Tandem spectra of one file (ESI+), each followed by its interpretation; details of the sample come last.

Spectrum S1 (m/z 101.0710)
{55.0547, 2}|{56.0500, 1}
{56.9653, 53}|{58.0656, 1}
{59.0608, 100} "C2H7N2+ (loss of C2H2O)"|{60.0448, 58} "C2H6NO+ (loss of C2H3N)"
{61.0401, 4}|{61.0482, 1}
{70.0129, 10}|{72.0811, 2}
{74.0603, 1}|{74.0966, 3}
{79.0180, 31}|{88.0232, 14}
{101.0710, 5} "precursor"
Result: Best ion formula, uncertain: C4H9N2O+. Estimated probability 0.88. It comes off at 338 s.

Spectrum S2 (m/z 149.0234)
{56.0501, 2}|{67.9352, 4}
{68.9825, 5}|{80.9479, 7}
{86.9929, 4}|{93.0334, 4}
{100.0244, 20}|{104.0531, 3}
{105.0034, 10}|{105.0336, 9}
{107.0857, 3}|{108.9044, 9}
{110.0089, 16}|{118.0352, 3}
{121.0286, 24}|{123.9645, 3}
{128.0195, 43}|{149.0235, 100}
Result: Composition C8H5O3+; not identified further. This scan alone may not settle the call. It comes off at 345 s.

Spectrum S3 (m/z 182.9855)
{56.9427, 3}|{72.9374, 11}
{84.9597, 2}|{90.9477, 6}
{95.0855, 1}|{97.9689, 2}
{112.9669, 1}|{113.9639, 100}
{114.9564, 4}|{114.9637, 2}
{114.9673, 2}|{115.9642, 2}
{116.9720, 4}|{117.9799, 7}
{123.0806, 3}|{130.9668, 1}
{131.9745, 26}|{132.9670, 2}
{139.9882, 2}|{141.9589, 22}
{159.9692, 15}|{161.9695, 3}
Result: Reads as inorganic or metal-containing ion. Estimated probability 0.80. It comes off at 345 s.

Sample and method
This injection: blank injection
Repository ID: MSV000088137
